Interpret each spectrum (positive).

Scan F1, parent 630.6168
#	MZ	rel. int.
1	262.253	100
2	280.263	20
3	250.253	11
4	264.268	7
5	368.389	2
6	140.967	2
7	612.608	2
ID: A weak lead: Cer 42:2;O2, C42H81NO3, [M+H-H2O]+. Retention time: 1482 s.
Assigned peaks: 250.253 = C17H32N+; 262.253 = C18H32N+; 264.268 = C18H34N+; 280.263 = C18H34NO+

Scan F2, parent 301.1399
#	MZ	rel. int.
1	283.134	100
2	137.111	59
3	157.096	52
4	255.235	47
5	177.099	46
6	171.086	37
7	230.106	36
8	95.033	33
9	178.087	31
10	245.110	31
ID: Ion formula C16H22NaO4+; adduct and structure open. This ion alone may not settle the call. Retention time: 1485 s.

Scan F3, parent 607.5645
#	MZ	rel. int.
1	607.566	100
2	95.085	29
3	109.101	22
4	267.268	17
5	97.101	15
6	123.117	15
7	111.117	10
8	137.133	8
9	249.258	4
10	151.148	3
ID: Ion formula C39H75O4+; adduct and structure open. Likely class: Glycerolipids. Retention time: 1497 s.
Assigned peaks: 95.085 = C7H11+; 97.101 = C7H13+; 109.101 = C8H13+; 111.117 = C8H15+; 123.117 = C9H15+; 137.133 = C10H17+; 151.148 = C11H19+; 249.258 = C18H33+; 267.268 = C18H35O+; 607.566 = precursor

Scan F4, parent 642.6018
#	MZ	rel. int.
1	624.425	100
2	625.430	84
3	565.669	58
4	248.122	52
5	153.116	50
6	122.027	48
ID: Best ion formula, uncertain: C39H80NO5+. Retention time: 1500 s.

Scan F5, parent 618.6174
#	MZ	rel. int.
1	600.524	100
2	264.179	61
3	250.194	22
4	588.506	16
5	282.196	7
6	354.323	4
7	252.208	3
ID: Ion formula C41H80NO2+; adduct and structure open. A better scan would help confirm this. Some main peaks are unassigned, so the spectrum may be mixed. Retention time: 1501 s.

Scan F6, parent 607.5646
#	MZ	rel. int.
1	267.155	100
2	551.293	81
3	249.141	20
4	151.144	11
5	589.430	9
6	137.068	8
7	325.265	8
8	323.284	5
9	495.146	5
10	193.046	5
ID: Ion formula C39H75O4+; adduct and structure open. A better scan would help confirm this. Some main peaks are unassigned, so the spectrum may be mixed. Retention time: 1506 s.

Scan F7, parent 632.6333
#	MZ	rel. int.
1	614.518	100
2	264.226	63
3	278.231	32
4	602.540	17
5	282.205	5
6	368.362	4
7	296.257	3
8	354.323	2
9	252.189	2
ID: Ion formula C42H82NO2+; adduct and structure open. A better scan would help confirm this. Some main peaks are unassigned, so the spectrum may be mixed. Retention time: 1508 s.

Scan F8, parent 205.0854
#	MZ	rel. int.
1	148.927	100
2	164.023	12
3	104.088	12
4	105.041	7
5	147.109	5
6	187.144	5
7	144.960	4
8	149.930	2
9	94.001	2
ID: Best ion formula, uncertain: C12H13O3+. A better scan would help confirm this. Some main peaks are unassigned, so the spectrum may be mixed. Retention time: 1509 s.

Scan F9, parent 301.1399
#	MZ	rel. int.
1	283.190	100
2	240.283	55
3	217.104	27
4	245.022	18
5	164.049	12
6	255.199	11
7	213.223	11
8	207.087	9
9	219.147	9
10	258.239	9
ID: Ion formula C16H22NaO4+; adduct and structure open. This ion alone may not settle the call. Retention time: 1513 s.

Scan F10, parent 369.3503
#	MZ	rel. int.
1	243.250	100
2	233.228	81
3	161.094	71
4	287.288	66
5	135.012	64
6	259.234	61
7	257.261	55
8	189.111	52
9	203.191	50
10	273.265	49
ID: Best ion formula, uncertain: C27H45+. A better scan would help confirm this. Some main peaks are unassigned, so the spectrum may be mixed. Retention time: 1515 s.

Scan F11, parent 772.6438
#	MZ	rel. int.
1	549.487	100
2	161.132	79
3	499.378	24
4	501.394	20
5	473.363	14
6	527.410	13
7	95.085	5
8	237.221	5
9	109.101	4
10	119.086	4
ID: Best ion formula, uncertain: C48H86NO6+. Retention time: 1518 s.
Assigned peaks: 95.085 = C7H11+; 109.101 = C8H13+; 161.132 = C12H17+; 237.221 = C16H29O+; 473.363 = C30H49O4+; 499.378 = C32H51O4+; 501.394 = C32H53O4+; 527.410 = C34H55O4+; 549.487 = C35H65O4+

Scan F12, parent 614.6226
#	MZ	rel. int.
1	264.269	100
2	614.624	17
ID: Probably Cer 42:1;O2, C42H83NO3, as [M+H-2H2O]+. Retention time: 1520 s.
Assigned peaks: 264.269 = C18H34N+; 614.624 = precursor

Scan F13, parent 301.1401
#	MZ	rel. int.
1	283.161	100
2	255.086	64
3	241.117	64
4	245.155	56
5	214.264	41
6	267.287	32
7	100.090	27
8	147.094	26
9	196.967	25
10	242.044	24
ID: Ion formula C16H22NaO4+; adduct and structure open. This ion alone may not settle the call. Retention time: 1522 s.

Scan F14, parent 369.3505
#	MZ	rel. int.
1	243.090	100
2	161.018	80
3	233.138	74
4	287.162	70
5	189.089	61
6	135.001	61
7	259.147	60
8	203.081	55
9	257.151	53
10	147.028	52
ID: Ion formula C27H45+; adduct and structure open. A better scan would help confirm this. Some main peaks are unassigned, so the spectrum may be mixed. Retention time: 1523 s.

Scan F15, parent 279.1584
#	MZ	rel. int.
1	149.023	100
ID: Ion C16H23O4+, likely [M+H]+ of C16H22O4; structure open. Likely class: Benzene and substituted derivatives. A better scan would help confirm this. Retention time: 1524 s.
Ranked candidates for C16H22O4 [M+H]+: Dibutyl phthalate, CCCCOC(=O)c1ccccc1C(=O)OCCCC: 0.25; Diisobutyl phthalate, CC(C)COC(=O)c1ccccc1C(=O)OCC(C)C: 0.07; Octyl hydrogen phthalate, CCCCCCCCOC(=O)c1ccccc1C(=O)O: 0.06; something else: 0.62
Assigned peaks: 149.023 = C8H5O3+

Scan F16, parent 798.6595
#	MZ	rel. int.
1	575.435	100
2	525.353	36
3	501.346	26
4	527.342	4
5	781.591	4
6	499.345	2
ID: Ion formula C50H88NO6+; adduct and structure open. A better scan would help confirm this. Retention time: 1525 s.

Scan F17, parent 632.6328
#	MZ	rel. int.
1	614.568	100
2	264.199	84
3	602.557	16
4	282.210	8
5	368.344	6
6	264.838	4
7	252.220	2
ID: Ion formula C42H82NO2+; adduct and structure open. A better scan would help confirm this. Some main peaks are unassigned, so the spectrum may be mixed. Retention time: 1525 s.

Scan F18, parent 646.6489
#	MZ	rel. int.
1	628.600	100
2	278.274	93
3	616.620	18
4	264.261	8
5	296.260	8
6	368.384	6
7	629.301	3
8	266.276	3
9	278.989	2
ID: Ion formula C43H84NO2+; adduct and structure open. A better scan would help confirm this. Some main peaks are unassigned, so the spectrum may be mixed. Retention time: 1528 s.

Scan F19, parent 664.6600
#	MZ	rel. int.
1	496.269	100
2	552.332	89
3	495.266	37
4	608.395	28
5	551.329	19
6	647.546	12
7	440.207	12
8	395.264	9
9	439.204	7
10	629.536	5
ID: Best ion formula, uncertain: C43H86NO3+. Some main peaks are unassigned, so the spectrum may be mixed. Retention time: 1530 s.

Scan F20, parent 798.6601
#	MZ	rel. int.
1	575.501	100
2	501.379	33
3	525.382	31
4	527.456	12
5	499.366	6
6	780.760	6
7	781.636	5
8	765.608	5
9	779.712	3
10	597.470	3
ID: Ion formula C50H88NO6+; adduct and structure open. Likely class: Glycerolipids. A better scan would help confirm this. Retention time: 1535 s.
Assigned peaks: 501.379 = C31H51NO4+•; 525.382 = C33H51NO4+•; 575.501 = C37H67O4+; 781.636 = C50H85O6+ (loss of NH3)

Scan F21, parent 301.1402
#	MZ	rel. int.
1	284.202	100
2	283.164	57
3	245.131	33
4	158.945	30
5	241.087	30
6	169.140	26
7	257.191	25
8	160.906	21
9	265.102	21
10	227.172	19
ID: Best ion formula, uncertain: C16H22NaO4+. A better scan would help confirm this. Retention time: 1538 s.

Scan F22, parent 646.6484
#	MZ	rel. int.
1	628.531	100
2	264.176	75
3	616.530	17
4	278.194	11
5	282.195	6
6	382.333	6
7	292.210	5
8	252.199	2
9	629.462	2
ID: Ion formula C43H84NO2+; adduct and structure open. A better scan would help confirm this. Some main peaks are unassigned, so the spectrum may be mixed. Retention time: 1539 s.

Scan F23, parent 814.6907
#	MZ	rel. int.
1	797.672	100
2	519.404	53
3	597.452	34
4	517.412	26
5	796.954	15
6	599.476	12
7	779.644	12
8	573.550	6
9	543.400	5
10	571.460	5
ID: Best ion formula, uncertain: C51H92NO6+. A better scan would help confirm this. Retention time: 1541 s.

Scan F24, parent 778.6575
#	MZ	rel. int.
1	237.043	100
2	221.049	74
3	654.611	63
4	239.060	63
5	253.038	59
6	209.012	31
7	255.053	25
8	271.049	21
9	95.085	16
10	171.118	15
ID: Low-mass fragments fit 95.085 C7H11+. Retention time: 1541 s.

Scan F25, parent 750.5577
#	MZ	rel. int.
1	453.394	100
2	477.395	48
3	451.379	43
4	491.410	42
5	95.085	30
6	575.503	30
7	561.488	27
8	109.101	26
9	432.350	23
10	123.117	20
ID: Low-mass fragments fit 123.117 C9H15+, 109.101 C8H13+, 95.085 C7H11+. Retention time: 1543 s.

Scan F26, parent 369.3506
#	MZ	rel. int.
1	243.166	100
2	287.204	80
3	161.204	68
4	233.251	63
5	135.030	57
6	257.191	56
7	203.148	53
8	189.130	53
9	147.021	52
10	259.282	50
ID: Ion formula C27H45+; adduct and structure open. A better scan would help confirm this. Some main peaks are unassigned, so the spectrum may be mixed. Retention time: 1544 s.

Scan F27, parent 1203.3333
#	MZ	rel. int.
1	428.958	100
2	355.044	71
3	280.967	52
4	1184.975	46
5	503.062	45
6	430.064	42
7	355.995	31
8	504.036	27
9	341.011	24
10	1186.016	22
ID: Likely siloxane background ion. A better scan would help confirm this. Retention time: 1547 s.

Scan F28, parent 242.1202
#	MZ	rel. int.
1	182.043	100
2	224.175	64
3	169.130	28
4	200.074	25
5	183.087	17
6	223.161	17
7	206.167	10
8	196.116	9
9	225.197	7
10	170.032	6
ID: Best ion formula, uncertain: C12H20NO2S+. Some main peaks are unassigned, so the spectrum may be mixed. Retention time: 1550 s.

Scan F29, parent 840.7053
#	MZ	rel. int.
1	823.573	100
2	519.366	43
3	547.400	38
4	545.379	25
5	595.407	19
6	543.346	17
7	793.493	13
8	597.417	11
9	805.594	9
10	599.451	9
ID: Best ion formula, uncertain: C53H94NO6+. Some main peaks are unassigned, so the spectrum may be mixed. Retention time: 1553 s.

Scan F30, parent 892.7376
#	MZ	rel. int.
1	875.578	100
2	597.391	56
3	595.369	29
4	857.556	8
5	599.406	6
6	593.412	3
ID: Best ion formula, uncertain: C57H98NO6+. Some main peaks are unassigned, so the spectrum may be mixed. Retention time: 1554 s.

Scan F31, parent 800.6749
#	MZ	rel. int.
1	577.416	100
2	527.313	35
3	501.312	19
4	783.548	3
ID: Ion formula C50H90NO6+; adduct and structure open. A better scan would help confirm this. Some main peaks are unassigned, so the spectrum may be mixed. Retention time: 1561 s.

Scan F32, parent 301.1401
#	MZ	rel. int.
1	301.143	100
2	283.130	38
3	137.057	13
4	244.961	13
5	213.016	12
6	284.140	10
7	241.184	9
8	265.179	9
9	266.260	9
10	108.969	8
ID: Best ion formula, uncertain: C16H22NaO4+. Retention time: 1561 s.

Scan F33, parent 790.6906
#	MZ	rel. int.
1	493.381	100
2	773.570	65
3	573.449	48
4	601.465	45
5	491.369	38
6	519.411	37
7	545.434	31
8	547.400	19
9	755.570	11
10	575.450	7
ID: Ion formula C49H92NO6+; adduct and structure open. A better scan would help confirm this. Some main peaks are unassigned, so the spectrum may be mixed. Retention time: 1562 s.

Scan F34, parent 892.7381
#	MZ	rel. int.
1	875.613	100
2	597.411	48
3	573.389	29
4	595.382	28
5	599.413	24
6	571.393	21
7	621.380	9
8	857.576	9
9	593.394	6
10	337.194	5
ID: Best ion formula, uncertain: C57H98NO6+. A better scan would help confirm this. Some main peaks are unassigned, so the spectrum may be mixed. Retention time: 1564 s.

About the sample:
Organism or sample type: Homo sapiens
Acquired on: LTQ Velos ETD
Study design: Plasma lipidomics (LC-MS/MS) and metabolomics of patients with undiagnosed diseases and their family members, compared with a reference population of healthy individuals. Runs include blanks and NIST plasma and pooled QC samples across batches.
Material: blood plasma
Clinical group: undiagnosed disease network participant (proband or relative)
Method: LC-MS/MS lipidomics, positive mode
Data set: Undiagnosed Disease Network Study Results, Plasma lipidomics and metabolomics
